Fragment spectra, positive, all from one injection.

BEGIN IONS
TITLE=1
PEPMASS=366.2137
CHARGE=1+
70.0652 45 C4H8N+
72.0809 27 C4H10N+
84.0444 25 C4H6NO+
84.0808 37 C5H10N+
86.0964 37 C5H12N+
102.0550 12 C4H8NO2+
110.0713 100 C5H8N3+
116.0707 19 C5H10NO2+
120.0808 43 C8H10N+
129.1022 14 C6H13N2O+
178.1340 29 C10H16N3+
223.1554 32 C11H19N4O+
251.1503 55 C12H19N4O2+
366.2148 11 precursor
END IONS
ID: [M+H]+ of C17H27N5O4; a weak lead is CC(C)CC(N)C(=O)NC(Cc1cnc[nH]1)C(=O)N1CCCC1C(=O)O or something close to it. Confidence 0.52. RT 104 s.
Chance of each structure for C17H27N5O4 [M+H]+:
  CC(C)CC(N)C(=O)NC(Cc1cnc[nH]1)C(=O)N1CCCC1C(=O)O, p=0.04
  CC(C)CC(NC(=O)C(N)Cc1cnc[nH]1)C(=O)N1CCCC1C(=O)O, p=0.04
  CCC(C)C(NC(=O)C(N)Cc1cnc[nH]1)C(=O)N1CCCC1C(=O)O, p=0.04
  something else, p=0.88

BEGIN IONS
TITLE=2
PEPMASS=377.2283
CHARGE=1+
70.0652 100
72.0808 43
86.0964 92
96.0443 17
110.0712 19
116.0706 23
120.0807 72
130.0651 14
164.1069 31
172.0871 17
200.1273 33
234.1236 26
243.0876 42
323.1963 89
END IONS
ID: Neutral losses: 3 H2O to 323.1963. Small ions: 172.0871 C10H10N3+, 164.1069 C10H14NO+, 130.0651 C9H8N+, 120.0807 C8H10N+, 116.0706 C5H10NO2+, 110.0712 C5H8N3+, 96.0443 C5H6NO+, 86.0964 C5H12N+, 72.0808 C4H10N+, 70.0652 C4H8N+. Ranked ion formulas (unconfirmed): C18H29N6O3+ (score 0.21, explains 94%). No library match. RT 134 s.

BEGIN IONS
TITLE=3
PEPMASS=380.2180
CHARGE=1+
70.0652 38 C4H8N+
72.0808 66 C4H10N+
74.0601 23 C3H8NO+
84.0444 13 C4H6NO+
86.0964 100 C5H12N+
101.0710 14 C4H9N2O+
110.0713 13 C5H8N3+
120.0808 85 C8H10N+
166.0863 10 C9H12NO2+
176.1070 11 C11H14NO+
187.1442 42 C9H19N2O2+
215.1389 17 C10H19N2O3+
221.1285 23 C12H17N2O2+
249.1234 12 C13H17N2O3+
END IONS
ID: [M+H]+ of C19H29N3O5; a weak lead is Leu-Thr-Phe, CC(C)CC(N)C(=O)NC(C(=O)NC(Cc1ccccc1)C(=O)O)C(C)O or something close to it. Confidence 0.51. RT 140 s.

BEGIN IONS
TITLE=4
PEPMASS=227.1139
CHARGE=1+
70.0652 8 C4H8N+
72.0808 13 C4H10N+
83.0604 61 C4H7N2+
84.0808 8 C5H10N+
86.0964 11 C5H12N+
109.0761 7 C6H9N2+
110.0713 25 C5H8N3+
111.0747 20
112.0505 100 C4H6N3O+
129.1022 8 C6H13N2O+ (loss of C3H2N2O2)
156.0767 6 C6H10N3O2+ (loss of C3H5NO)
157.0808 8
182.1295 8
210.1069 5
END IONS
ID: Likely formula C9H14N4O3 ([M+H]+, ion C9H15N4O3+). Confidence 0.88. RT 23 s.

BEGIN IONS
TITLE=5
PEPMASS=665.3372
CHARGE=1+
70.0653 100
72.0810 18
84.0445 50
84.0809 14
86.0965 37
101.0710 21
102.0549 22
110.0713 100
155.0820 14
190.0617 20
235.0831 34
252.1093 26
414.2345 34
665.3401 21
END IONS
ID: Small ions: 155.0820 C7H11N2O2+, 110.0713 C5H8N3+, 102.0549 C4H8NO2+, 101.0710 C4H9N2O+, 86.0965 C5H12N+, 84.0809 C5H10N+, 84.0445 C4H6NO+, 72.0810 C4H10N+, 70.0653 C4H8N+. No confident formula. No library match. RT 103 s.

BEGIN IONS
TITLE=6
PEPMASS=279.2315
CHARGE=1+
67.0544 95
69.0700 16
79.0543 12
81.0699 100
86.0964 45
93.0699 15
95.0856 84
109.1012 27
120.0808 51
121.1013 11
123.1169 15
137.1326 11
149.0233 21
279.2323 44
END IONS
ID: Small ions: 137.1326 C10H17+, 123.1169 C9H15+, 121.1013 C9H13+, 109.1012 C8H13+, 95.0856 C7H11+, 93.0699 C7H9+, 86.0964 C5H12N+, 81.0699 C6H9+, 79.0543 C6H7+, 69.0700 C5H9+, 67.0544 C5H7+. No confident formula. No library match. RT 179 s.

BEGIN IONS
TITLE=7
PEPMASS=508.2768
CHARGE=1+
70.0653 72 C4H8N+
72.0809 65 C4H10N+
74.0600 14 C3H8NO+
84.0444 14 C4H6NO+
84.0808 71 C5H10N+
86.0965 63 C5H12N+
110.0712 20 C5H8N3+
120.0808 100 C8H10N+
129.1022 30 C6H13N2O+
130.0865 27 C6H12NO2+
136.0759 16 C8H10NO+
147.1129 20 C6H15N2O2+
262.1402 22 C10H20N3O5+
508.2753 79 precursor
END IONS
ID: Ion formula probably C24H38N5O7+. The call may need more than this one scan. Confidence 0.53. RT 59 s.
Chance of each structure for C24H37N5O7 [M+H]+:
  CC(O)C(NC(=O)C1CCCN1C(=O)C1CCCN1C(=O)C1CCCN1)C(=O)N1CCCC1C(=O)O (in silico), p=0.06
  CC(O)C(NC(=O)C1CCCN1C(=O)C1CCCN1)C(=O)N1CCCC1C(=O)N1CCCC1C(=O)O, p=0.05
  something else, p=0.89

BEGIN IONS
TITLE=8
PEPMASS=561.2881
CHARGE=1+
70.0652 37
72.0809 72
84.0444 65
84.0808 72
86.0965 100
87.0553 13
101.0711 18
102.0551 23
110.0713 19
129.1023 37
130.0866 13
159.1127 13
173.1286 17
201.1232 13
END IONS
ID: Small ions: 173.1286 C8H17N2O2+, 159.1127 C7H15N2O2+, 130.0866 C6H12NO2+, 129.1023 C6H13N2O+, 110.0713 C5H8N3+, 102.0551 C4H8NO2+, 101.0711 C4H9N2O+, 87.0553 C3H7N2O+, 86.0965 C5H12N+, 84.0808 C5H10N+, 84.0444 C4H6NO+, 72.0809 C4H10N+, 70.0652 C4H8N+. Ranked ion formulas (unconfirmed): C23H41N6O10+ (score 0.18, explains 100%). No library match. RT 70 s.

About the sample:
Organism: Mus musculus
Mass spectrometer: Q Exactive
Distance from anus: 50 cm
Method: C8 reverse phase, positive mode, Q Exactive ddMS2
Treatment: uninfected control
Time: 89 days post infection
Health: healthy
Setting: duodenum
Material: small intestine tissue
Study: Mice GIMap Small-Intestine Positive
